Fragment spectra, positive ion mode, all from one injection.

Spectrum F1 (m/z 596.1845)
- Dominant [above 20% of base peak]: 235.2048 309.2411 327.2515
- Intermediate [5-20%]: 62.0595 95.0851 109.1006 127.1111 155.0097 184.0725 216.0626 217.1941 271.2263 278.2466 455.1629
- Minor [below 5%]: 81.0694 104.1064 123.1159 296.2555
Formula candidates: C22H35N3O14P+ 0.11. Mass differences fit C2H8NO4P to 455.1629. Fragments with one fitting formula: 127.1111 C8H15O+, 109.1006 C8H13+, 95.0851 C7H11+, 62.0595 C2H8NO+. Retention time: 486 s.

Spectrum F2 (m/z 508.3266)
- Dominant [above 20% of base peak]: 104.1064 [C5H14NO+] 132.1013 [C6H14NO2+] 508.3213 [C28H46NO7+ (precursor)]
- Intermediate [5-20%]: 178.1069 [C7H16NO4+]
- Minor [below 5%]: 86.0958 [C5H12N+] 346.2058
Likely CCC=CCC=CCC=CCC=CCC=CCC(=O)OCC(O)COC(OCC[N+](C)(C)C)C(=O)[O-] or a close isomer (C28H45NO7, [M+H]+). Estimated probability 0.71. Retention time: 491 s.
Structure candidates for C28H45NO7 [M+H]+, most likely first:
  CCC=CCC=CCC=CCC=CCC=CCC(=O)OCC(O)COC(OCC[N+](C)(C)C)C(=O)[O-], p=0.71
  none of these, p=0.29

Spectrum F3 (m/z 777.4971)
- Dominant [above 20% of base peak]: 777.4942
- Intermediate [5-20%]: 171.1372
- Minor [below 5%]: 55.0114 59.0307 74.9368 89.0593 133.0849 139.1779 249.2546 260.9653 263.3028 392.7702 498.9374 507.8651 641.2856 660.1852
Fragments with one fitting formula: 171.1372 C10H19O2+, 89.0593 C4H9O2+. Retention time: 500 s.

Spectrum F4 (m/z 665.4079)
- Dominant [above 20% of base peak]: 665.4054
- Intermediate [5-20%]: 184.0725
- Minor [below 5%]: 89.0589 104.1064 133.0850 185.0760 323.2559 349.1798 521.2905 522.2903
Fragments with one fitting formula: 104.1064 C5H14NO+, 89.0589 C4H9O2+. Retention time: 512 s.

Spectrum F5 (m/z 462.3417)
- Dominant [above 20% of base peak]: 104.1063 [C5H14NO+] 462.3403 [C24H48NO7+ (precursor)]
- Intermediate [5-20%]: 132.1012 [C6H14NO2+]
- Minor [below 5%]: 86.0958 105.1095 133.1052
[M+H]+ of C24H47NO7; a weak lead is LDGCC 14:0, CCCCCCCCCCCCCC(=O)OCC(O)COC(OCC[N+](C)(C)C)C(=O)[O-] or something close to it. Estimated probability 0.63. Retention time: 520 s.
Structure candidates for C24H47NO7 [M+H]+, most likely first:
  LDGCC 14:0, CCCCCCCCCCCCCC(=O)OCC(O)COC(OCC[N+](C)(C)C)C(=O)[O-], p=0.63
  none of these, p=0.37

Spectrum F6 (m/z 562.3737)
- Dominant [above 20% of base peak]: 104.1065 [C5H14NO+] 132.1014 [C6H14NO2+] 562.3720 [C32H52NO7+ (precursor)]
- Intermediate [5-20%]: 105.1096 178.1069 [C7H16NO4+]
- Minor [below 5%]: 86.0960 133.1049 252.1436
[M+H]+ of C32H51NO7; a weak lead is LDGCC 22:6, CCC=CCC=CCC=CCC=CCC=CCC=CCCC(=O)OCC(O)COC(OCC[N+](C)(C)C)C(=O)[O-] or something close to it. Estimated probability 0.66. Retention time: 530 s.
Structure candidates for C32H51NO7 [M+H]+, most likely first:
  LDGCC 22:6, CCC=CCC=CCC=CCC=CCC=CCC=CCCC(=O)OCC(O)COC(OCC[N+](C)(C)C)C(=O)[O-], p=0.66
  CCC=CCC=CCC=CCC=CCC=CCC=CCCC(=O)OC(CO)COC(OCC[N+](C)(C)C)C(=O)[O-] (in silico), p=0.03
  none of these, p=0.31

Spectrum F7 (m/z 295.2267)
- Dominant [above 20% of base peak]: 277.2152 [C18H29O2+ (loss of H2O)] 295.2257 [C18H31O3+ (precursor)]
- Intermediate [5-20%]: 113.0956 [C7H13O+] 165.1268 [C11H17O+]
- Minor [below 5%]: 85.1007 [C6H13+] 95.0850 [C7H11+] 107.0850 109.1007 [C8H13+] 125.0957 133.1008 147.1162 [C11H15+] 149.0955 151.1111 [C10H15O+] 179.1427 189.1123 207.1369 [C13H19O2+ (loss of C5H12O)] 249.2204 [C17H29O+ (loss of CH2O2)] 259.2047 [C18H27O+ (loss of 2 H2O)]
Tentatively the lipid FA 18:3;O (C18H30O3, [M+H]+). Estimated probability 0.66. Retention time: 543 s.

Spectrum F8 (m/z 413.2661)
- Dominant [above 20% of base peak]: 89.0592 [C4H9O2+] 124.9993 [C2H6O4P+] 133.0854 231.0621 [C6H16O7P+]
- Intermediate [5-20%]: 57.0695 [C4H9+] 71.0851 [C5H11+] 85.1007 [C6H13+] 143.0098 [C2H8O5P+] 169.0255 [C4H10O5P+] 187.0360 [C4H12O6P+] 232.0656
- Minor [below 5%]: 98.9836 [H4O4P+] 107.0697 111.1163 130.0860 134.0887 213.0516 413.2635 [C19H42O7P+ (precursor)]
[M+H]+ of C19H41O7P; a weak lead is 2-[2-(2-tridecoxyethoxy)ethoxy]ethyl dihydrogen phosphate, CCCCCCCCCCCCCOCCOCCOCCOP(=O)(O)O or something close to it. Estimated probability 0.51. Retention time: 565 s.
Structure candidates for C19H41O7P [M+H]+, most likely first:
  2-[2-(2-tridecoxyethoxy)ethoxy]ethyl dihydrogen phosphate, CCCCCCCCCCCCCOCCOCCOCCOP(=O)(O)O, p=0.37
  CC(C)CCCCCCCCCCOCCOCCOCCOP(=O)(O)O, p=0.23
  CCCCCCCCCCCCCOP(=O)(O)OCCOCCOCCO, p=0.03
  none of these, p=0.37

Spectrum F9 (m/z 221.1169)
- Dominant [above 20% of base peak]: 165.0543 [C9H9O3+ (loss of C4H8)] 179.1063 [C11H15O2+ (loss of C2H2O)] 221.1168 [C13H17O3+ (precursor)]
- Intermediate [5-20%]: 203.1064 [C13H15O2+ (loss of H2O)]
- Minor [below 5%]: 57.0696 137.0594 161.0958 [C11H13O+ (loss of C2H4O2)] 166.0577 175.1114 180.1097 193.1220 [C12H17O2+ (loss of CO)]
Ion C13H17O3+, likely [M+H]+ of C13H16O3; structure open. Estimated probability 0.80. Retention time: 566 s.

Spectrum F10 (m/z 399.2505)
- Dominant [above 20% of base peak]: 71.0851 [C5H11+] 85.1006 [C6H13+] 89.0591 [C4H9O2+] 124.9992 [C2H6O4P+] 133.0853 169.0254 [C4H10O5P+] 187.0359 [C4H12O6P+] 231.0620 [C6H16O7P+]
- Intermediate [5-20%]: 57.0695 [C4H9+] 90.0625 98.9836 [H4O4P+] 107.0697 [C4H11O3+] 134.0887 143.0097 [C2H8O5P+] 213.0515 [C6H14O6P+] 232.0653 399.2518 [C18H40O7P+ (precursor)]
- Minor [below 5%]: 97.1006 [C7H13+]
[M+H]+ of C18H39O7P; a weak lead is 2-[2-(2-dodecoxyethoxy)ethoxy]ethyl dihydrogen phosphate, CCCCCCCCCCCCOCCOCCOCCOP(=O)(O)O or something close to it. Estimated probability 0.51. Retention time: 567 s.
Structure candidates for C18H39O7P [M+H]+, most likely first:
  2-[2-(2-dodecoxyethoxy)ethoxy]ethyl dihydrogen phosphate, CCCCCCCCCCCCOCCOCCOCCOP(=O)(O)O, p=0.39
  none of these, p=0.61

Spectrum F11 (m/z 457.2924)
- Dominant [above 20% of base peak]: 89.0591 [C4H9O2+] 124.9992 [C2H6O4P+] 133.0853 169.0254 [C4H10O5P+] 177.1114 [C8H17O4+] 275.0880 [C8H20O8P+]
- Intermediate [5-20%]: 57.0695 [C4H9+] 71.0850 [C5H11+] 85.1006 [C6H13+] 98.9836 [H4O4P+] 187.0359 [C4H12O6P+] 213.0515 [C6H14O6P+] 231.0619 [C6H16O7P+] 257.0777 [C8H18O7P+] 276.0913 457.2899 [C21H46O8P+ (precursor)]
- Minor [below 5%]: 143.0098 [C2H8O5P+] 144.1012
[M+H]+ of C21H45O8P; a weak lead is CCCCCCCCCCCCCOCCOCCOCCOCCOP(=O)(O)O or something close to it. Estimated probability 0.51. Retention time: 568 s.
Structure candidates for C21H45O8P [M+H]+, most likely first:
  CCCCCCCCCCCCCOCCOCCOCCOCCOP(=O)(O)O, p=0.32
  CC(C)CCCCCCCCCCOCCOCCOCCOCCOP(=O)(O)O (in silico), p=0.03
  none of these, p=0.65

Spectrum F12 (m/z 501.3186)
- Dominant [above 20% of base peak]: 71.0850 [C5H11+] 85.1006 [C6H13+] 89.0591 [C4H9O2+] 124.9992 [C2H6O4P+] 133.0853 169.0253 [C4H10O5P+] 213.0514 [C6H14O6P+] 319.1139 [C10H24O9P+]
- Intermediate [5-20%]: 57.0695 [C4H9+] 134.0886 177.1114 [C8H17O4+] 187.0358 [C4H12O6P+] 231.0619 [C6H16O7P+] 257.0774 [C8H18O7P+] 275.0881 [C8H20O8P+] 301.1036 [C10H22O8P+] 320.1176 501.3145 [C23H50O9P+ (precursor)]
[M+H]+ of C23H49O9P; a weak lead is CCCCCCCCCCCCCOCCOCCOCCOCCOCCOP(=O)(O)O or something close to it. Estimated probability 0.51. Retention time: 570 s.
Structure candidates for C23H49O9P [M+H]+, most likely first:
  CCCCCCCCCCCCCOCCOCCOCCOCCOCCOP(=O)(O)O, p=0.21
  none of these, p=0.79

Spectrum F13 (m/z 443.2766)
- Dominant [above 20% of base peak]: 71.0851 [C5H11+] 85.1007 [C6H13+] 89.0592 [C4H9O2+] 124.9993 [C2H6O4P+] 133.0854 169.0255 [C4H10O5P+] 177.1116 [C8H17O4+] 275.0883 [C8H20O8P+]
- Intermediate [5-20%]: 57.0695 [C4H9+] 98.9836 [H4O4P+] 143.0099 [C2H8O5P+] 187.0360 [C4H12O6P+] 213.0516 [C6H14O6P+] 231.0622 [C6H16O7P+] 257.0779 [C8H18O7P+] 443.2737 [C20H44O8P+ (precursor)]
- Minor [below 5%]: 107.0697 [C4H11O3+] 276.0918
[M+H]+ of C20H43O8P; a weak lead is CCCCCCCCCCCCOCCOCCOCCOCCOP(=O)(O)O or something close to it. Estimated probability 0.65. Retention time: 571 s.
Structure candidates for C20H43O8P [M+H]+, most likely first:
  CCCCCCCCCCCCOCCOCCOCCOCCOP(=O)(O)O, p=0.65
  none of these, p=0.35

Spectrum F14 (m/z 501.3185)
- Dominant [above 20% of base peak]: 71.0850 [C5H11+] 85.1006 [C6H13+] 89.0591 [C4H9O2+] 124.9992 [C2H6O4P+] 133.0853 169.0253 [C4H10O5P+] 213.0514 [C6H14O6P+] 319.1139 [C10H24O9P+]
- Intermediate [5-20%]: 57.0695 [C4H9+] 134.0886 143.0098 [C2H8O5P+] 177.1114 [C8H17O4+] 187.0358 [C4H12O6P+] 231.0619 [C6H16O7P+] 257.0775 [C8H18O7P+] 275.0880 [C8H20O8P+] 301.1033 [C10H22O8P+] 320.1175
[M+H]+ of C23H49O9P; a weak lead is CCCCCCCCCCCCCOCCOCCOCCOCCOCCOP(=O)(O)O or something close to it. Estimated probability 0.51. Retention time: 571 s.
Structure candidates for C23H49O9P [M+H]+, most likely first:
  CCCCCCCCCCCCCOCCOCCOCCOCCOCCOP(=O)(O)O, p=0.21
  none of these, p=0.79

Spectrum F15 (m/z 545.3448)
- Dominant [above 20% of base peak]: 71.0851 [C5H11+] 85.1006 [C6H13+] 89.0591 [C4H9O2+] 124.9992 [C2H6O4P+] 133.0853 169.0254 [C4H10O5P+] 213.0514 [C6H14O6P+] 257.0776 [C8H18O7P+] 363.1401 [C12H28O10P+]
- Intermediate [5-20%]: 57.0695 [C4H9+] 134.0805 144.0649 177.1115 [C8H17O4+] 190.0703 231.0621 [C6H16O7P+] 275.0881 [C8H20O8P+] 301.1035 [C10H22O8P+] 545.3402 [C25H54O10P+ (precursor)]
[M+H]+ of C25H53O10P; a weak lead is CCCCCCCCCCCCCOCCOCCOCCOCCOCCOCCOP(=O)(O)O or something close to it. Likely class: Organic phosphoric acids and derivatives. Estimated probability 0.51. Retention time: 572 s.
Structure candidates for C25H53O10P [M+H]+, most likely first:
  CCCCCCCCCCCCCOCCOCCOCCOCCOCCOCCOP(=O)(O)O, p=0.18
  CC(C)CCCCCCCCCCOCCOCCOCCOCCOCCOCCOP(=O)(O)O, p=0.08
  none of these, p=0.74

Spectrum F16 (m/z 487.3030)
- Dominant [above 20% of base peak]: 89.0592 [C4H9O2+] 124.9993 [C2H6O4P+] 133.0854 169.0256 [C4H10O5P+]
- Intermediate [5-20%]: 57.0695 [C4H9+] 71.0851 [C5H11+] 85.1007 [C6H13+] 177.1117 [C8H17O4+] 187.0361 [C4H12O6P+] 213.0518 [C6H14O6P+] 231.0623 [C6H16O7P+] 257.0778 [C8H18O7P+] 275.0883 [C8H20O8P+] 319.1143 [C10H24O9P+]
- Minor [below 5%]: 98.9837 [H4O4P+] 134.0888 143.0100 [C2H8O5P+] 170.0290
[M+H]+ of C22H47O9P; a weak lead is CCCCCCCCCCCCOCCOCCOCCOCCOCCOP(=O)(O)O or something close to it. Estimated probability 0.66. Retention time: 577 s.
Structure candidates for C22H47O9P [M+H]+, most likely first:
  CCCCCCCCCCCCOCCOCCOCCOCCOCCOP(=O)(O)O, p=0.66
  none of these, p=0.34

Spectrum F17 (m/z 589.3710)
- Dominant [above 20% of base peak]: 71.0850 [C5H11+] 89.0591 [C4H9O2+] 124.9992 [C2H6O4P+] 133.0853 169.0253 [C4H10O5P+] 213.0514 [C6H14O6P+]
- Intermediate [5-20%]: 57.0695 [C4H9+] 85.1006 [C6H13+] 177.1113 [C8H17O4+] 231.0619 [C6H16O7P+] 257.0774 [C8H18O7P+] 275.0877 [C8H20O8P+] 301.1033 [C10H22O8P+] 407.1661 [C14H32O11P+]
- Minor [below 5%]: 187.0357 [C4H12O6P+] 319.1136 [C10H24O9P+] 363.1395 589.3757
Ion C27H58O11P+, likely [M+H]+ of C27H57O11P; structure open. Estimated probability 0.80. Retention time: 577 s.
Structure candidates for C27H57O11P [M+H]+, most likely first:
  CCCCCCCCCCCCCOCCOCCOCCOCCOCCOCCOCCOP(=O)(O)O (in silico), p=0.06
  CC(C)CCCCCCCCCCOCCOCCOCCOCCOCCOCCOCCOP(=O)(O)O (in silico), p=0.04
  none of these, p=0.90

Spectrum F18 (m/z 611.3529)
- Dominant [above 20% of base peak]: 411.1371 [C14H29NaO10P+] 531.3842 [C27H56NaO8+ (loss of HPO3)] 611.3501 [C27H57NaO11P+ (precursor)]
- Intermediate [5-20%]: 323.0851 [C10H21NaO8P+] 367.1111 [C12H25NaO9P+] 443.3323 [C23H48NaO6+] 469.3479 [C25H50NaO6+] 532.3875 593.3392 [C27H55NaO10P+ (loss of H2O)]
- Minor [below 5%]: 279.0592 [C8H17NaO7P+] 399.3051 412.1406 444.3351 470.3517 487.3586 [C25H52NaO7+] 505.2870 513.3736 594.3442
Best ion formula, uncertain: C27H57NaO11P+. Estimated probability 0.60. Retention time: 579 s.
Structure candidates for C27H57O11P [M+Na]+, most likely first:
  CCCCCCCCCCCCCOCCOCCOCCOCCOCCOCCOCCOP(=O)(O)O (in silico), p=0.14
  none of these, p=0.86

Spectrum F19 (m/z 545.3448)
- Dominant [above 20% of base peak]: 89.0592 [C4H9O2+] 124.9993 [C2H6O4P+] 133.0854 169.0255 [C4H10O5P+] 213.0516 [C6H14O6P+] 363.1402 [C12H28O10P+]
- Intermediate [5-20%]: 57.0695 [C4H9+] 71.0851 [C5H11+] 85.1007 [C6H13+] 170.0290 177.1116 [C8H17O4+] 187.0359 [C4H12O6P+] 231.0623 [C6H16O7P+] 257.0778 [C8H18O7P+] 275.0883 [C8H20O8P+] 301.1037 [C10H22O8P+] 319.1142 [C10H24O9P+] 364.1441
[M+H]+ of C25H53O10P; a weak lead is CCCCCCCCCCCCCOCCOCCOCCOCCOCCOCCOP(=O)(O)O or something close to it. Likely class: Organic phosphoric acids and derivatives. Estimated probability 0.51. Retention time: 591 s.
Structure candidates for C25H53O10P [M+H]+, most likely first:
  CCCCCCCCCCCCCOCCOCCOCCOCCOCCOCCOP(=O)(O)O, p=0.18
  CC(C)CCCCCCCCCCOCCOCCOCCOCCOCCOCCOP(=O)(O)O, p=0.08
  none of these, p=0.74

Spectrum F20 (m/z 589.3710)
- Dominant [above 20% of base peak]: 89.0591 [C4H9O2+] 124.9991 [C2H6O4P+] 133.0852 169.0252 [C4H10O5P+] 213.0513 [C6H14O6P+]
- Intermediate [5-20%]: 57.0694 [C4H9+] 71.0850 [C5H11+] 85.1005 [C6H13+] 170.0286 177.1113 [C8H17O4+] 231.0620 [C6H16O7P+] 257.0774 [C8H18O7P+] 275.0875 [C8H20O8P+] 301.1031 [C10H22O8P+] 407.1656 [C14H32O11P+]
- Minor [below 5%]: 134.0885 143.0095 [C2H8O5P+] 319.1137 [C10H24O9P+]
Ion C27H58O11P+, likely [M+H]+ of C27H57O11P; structure open. Likely class: Organic phosphoric acids and derivatives. Estimated probability 0.80. Retention time: 591 s.
Structure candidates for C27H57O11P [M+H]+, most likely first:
  CCCCCCCCCCCCCOCCOCCOCCOCCOCCOCCOCCOP(=O)(O)O (in silico), p=0.06
  CC(C)CCCCCCCCCCOCCOCCOCCOCCOCCOCCOCCOP(=O)(O)O (in silico), p=0.04
  none of these, p=0.90

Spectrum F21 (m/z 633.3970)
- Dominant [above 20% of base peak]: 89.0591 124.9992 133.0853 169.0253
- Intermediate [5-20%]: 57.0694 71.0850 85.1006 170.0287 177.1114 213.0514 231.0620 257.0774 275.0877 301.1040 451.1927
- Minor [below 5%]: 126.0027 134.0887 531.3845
Fragments with one fitting formula: 89.0591 C4H9O2+, 85.1006 C6H13+, 71.0850 C5H11+, 57.0694 C4H9+. Retention time: 592 s.

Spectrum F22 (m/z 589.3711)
- Dominant [above 20% of base peak]: 89.0592 [C4H9O2+] 124.9993 [C2H6O4P+] 133.0854 169.0254 [C4H10O5P+]
- Intermediate [5-20%]: 57.0695 [C4H9+] 71.0851 [C5H11+] 85.1006 [C6H13+] 134.0887 170.0289 177.1116 [C8H17O4+] 213.0513 [C6H14O6P+] 231.0618 [C6H16O7P+] 257.0775 [C8H18O7P+] 275.0882 [C8H20O8P+] 301.1035 [C10H22O8P+] 389.2131 407.1660 [C14H32O11P+] 408.1701
Ion C27H58O11P+, likely [M+H]+ of C27H57O11P; structure open. Estimated probability 0.79. Retention time: 592 s.
Structure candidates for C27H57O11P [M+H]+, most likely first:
  CCCCCCCCCCCCCOCCOCCOCCOCCOCCOCCOCCOP(=O)(O)O (in silico), p=0.06
  CC(C)CCCCCCCCCCOCCOCCOCCOCCOCCOCCOCCOP(=O)(O)O (in silico), p=0.04
  none of these, p=0.90

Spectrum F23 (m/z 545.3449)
- Dominant [above 20% of base peak]: 89.0591 [C4H9O2+] 124.9992 [C2H6O4P+] 133.0853 169.0253 [C4H10O5P+] 213.0515 [C6H14O6P+] 363.1399 [C12H28O10P+]
- Intermediate [5-20%]: 57.0694 [C4H9+] 71.0850 [C5H11+] 85.1006 [C6H13+] 134.0887 177.1114 [C8H17O4+] 187.0357 [C4H12O6P+] 231.0618 [C6H16O7P+] 257.0776 [C8H18O7P+] 275.0878 [C8H20O8P+] 319.1142 [C10H24O9P+] 345.1869 364.1437
[M+H]+ of C25H53O10P; a weak lead is CCCCCCCCCCCCCOCCOCCOCCOCCOCCOCCOP(=O)(O)O or something close to it. Estimated probability 0.51. Retention time: 593 s.
Structure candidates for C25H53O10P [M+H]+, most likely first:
  CCCCCCCCCCCCCOCCOCCOCCOCCOCCOCCOP(=O)(O)O, p=0.18
  CC(C)CCCCCCCCCCOCCOCCOCCOCCOCCOCCOP(=O)(O)O, p=0.08
  none of these, p=0.74

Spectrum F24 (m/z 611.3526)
- Dominant [above 20% of base peak]: 411.1373 [C14H29NaO10P+] 531.3843 [C27H56NaO8+ (loss of HPO3)] 532.3878 611.3507 [C27H57NaO11P+ (precursor)]
- Intermediate [5-20%]: 323.0854 [C10H21NaO8P+] 367.1112 [C12H25NaO9P+] 412.1409 469.3477 [C25H50NaO6+] 483.3270 484.3305 593.3398 [C27H55NaO10P+ (loss of H2O)]
- Minor [below 5%]: 443.3321 [C23H48NaO6+] 470.3507 487.3577 505.2881 513.3737 533.3912 594.3427
Best ion formula, uncertain: C27H57NaO11P+. Estimated probability 0.60. Retention time: 593 s.
Structure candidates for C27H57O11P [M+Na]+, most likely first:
  CCCCCCCCCCCCCOCCOCCOCCOCCOCCOCCOCCOP(=O)(O)O (in silico), p=0.14
  none of these, p=0.86

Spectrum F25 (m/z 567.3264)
- Dominant [above 20% of base peak]: 367.1110 [C12H25NaO9P+] 487.3581 [C25H52NaO7+ (loss of HPO3)] 567.3239 [C25H53NaO10P+ (precursor)]
- Intermediate [5-20%]: 368.1144 488.3615
- Minor [below 5%]: 227.1994 241.2151 279.0586 323.0849 [C10H21NaO8P+] 385.1207 425.3220 [C23H46NaO5+] 426.3249 439.3006 443.3319 [C23H48NaO6+] 469.3475 489.3646 549.3133 [C25H51NaO9P+ (loss of H2O)] 550.3177
Best ion formula, uncertain: C25H53NaO10P+. Estimated probability 0.68. Retention time: 595 s.
Structure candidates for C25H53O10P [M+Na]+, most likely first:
  CCCCCCCCCCCCCOCCOCCOCCOCCOCCOCCOP(=O)(O)O, p=0.33
  CC(C)CCCCCCCCCCOCCOCCOCCOCCOCCOCCOP(=O)(O)O, p=0.05
  none of these, p=0.62

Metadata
Source given for the study: environmental samples
Acquired on: LTQ Orbitrap Elite
Material: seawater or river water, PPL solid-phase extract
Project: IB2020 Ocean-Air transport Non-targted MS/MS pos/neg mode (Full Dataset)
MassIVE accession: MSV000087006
